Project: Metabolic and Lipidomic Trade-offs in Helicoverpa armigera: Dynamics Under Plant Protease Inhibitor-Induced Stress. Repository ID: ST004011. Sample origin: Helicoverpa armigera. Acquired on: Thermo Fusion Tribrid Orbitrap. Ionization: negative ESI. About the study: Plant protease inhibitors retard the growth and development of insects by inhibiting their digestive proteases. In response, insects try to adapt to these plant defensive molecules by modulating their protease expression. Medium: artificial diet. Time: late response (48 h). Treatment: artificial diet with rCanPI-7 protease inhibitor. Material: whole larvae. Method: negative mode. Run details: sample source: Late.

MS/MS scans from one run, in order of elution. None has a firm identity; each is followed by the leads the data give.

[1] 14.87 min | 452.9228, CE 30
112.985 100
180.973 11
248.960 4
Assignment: Probably not a sample metabolite as such: salt cluster ion, C7H7O14Na6-. Estimated probability 0.96.

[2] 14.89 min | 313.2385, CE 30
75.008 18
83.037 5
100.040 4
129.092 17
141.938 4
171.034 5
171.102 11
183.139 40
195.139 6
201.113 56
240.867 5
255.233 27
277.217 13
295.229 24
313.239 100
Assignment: Probably FA 18:1;O2, C18H34O4, as [M-H]-. Estimated probability 0.78.
Peak formulas, by exact mass: 75.008 = C2H3O3-; 129.092 = C7H13O2- (loss of C11H20O2); 171.102 = C9H15O3- (loss of C9H18O); 183.139 = C11H19O2- (loss of C7H14O2); 195.139 = C12H19O2- (loss of C6H14O2); 201.113 = C10H17O4- (loss of C8H16); 255.233 = C16H31O2- (loss of C2H2O2); 277.217 = C18H29O2- (loss of 2 H2O); 295.229 = C18H31O3- (loss of H2O); 313.239 = precursor

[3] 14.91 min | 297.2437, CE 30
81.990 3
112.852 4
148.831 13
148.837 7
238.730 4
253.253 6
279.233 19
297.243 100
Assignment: Composition C18H33O3-; not identified further.

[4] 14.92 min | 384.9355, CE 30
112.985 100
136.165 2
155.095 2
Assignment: Likely inorganic or metal-containing ion. Estimated probability 0.65.

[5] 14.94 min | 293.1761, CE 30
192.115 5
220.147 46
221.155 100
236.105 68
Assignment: Formula candidates: C17H25O4-, score 0.88. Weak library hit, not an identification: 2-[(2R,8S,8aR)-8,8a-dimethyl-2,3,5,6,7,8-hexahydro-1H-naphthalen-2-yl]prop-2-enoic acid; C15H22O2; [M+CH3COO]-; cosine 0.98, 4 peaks.

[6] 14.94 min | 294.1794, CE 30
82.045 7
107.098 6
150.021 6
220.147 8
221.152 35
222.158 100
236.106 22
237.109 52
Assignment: Composition C17H25O4-; not identified further. The selected precursor is its M+1 isotope peak.

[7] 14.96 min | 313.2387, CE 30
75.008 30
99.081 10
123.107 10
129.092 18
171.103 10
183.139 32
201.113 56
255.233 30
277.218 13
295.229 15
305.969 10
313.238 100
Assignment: Probably FA 18:1;O2, C18H34O4, as [M-H]-. Estimated probability 0.79.
Peak formulas, by exact mass: 75.008 = C2H3O3-; 99.081 = C6H11O-; 129.092 = C7H13O2- (loss of C11H20O2); 171.103 = C9H15O3- (loss of C9H18O); 183.139 = C11H19O2- (loss of C7H14O2); 201.113 = C10H17O4- (loss of C8H16); 255.233 = C16H31O2- (loss of C2H2O2); 277.218 = C18H29O2- (loss of 2 H2O); 295.229 = C18H31O3- (loss of H2O); 313.238 = precursor

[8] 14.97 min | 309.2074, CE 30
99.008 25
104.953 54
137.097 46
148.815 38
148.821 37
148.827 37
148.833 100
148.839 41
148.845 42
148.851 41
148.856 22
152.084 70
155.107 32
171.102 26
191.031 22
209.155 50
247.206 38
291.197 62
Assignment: Composition C18H29O4-; not identified further. Much of the strong signal is not assigned to this ion.
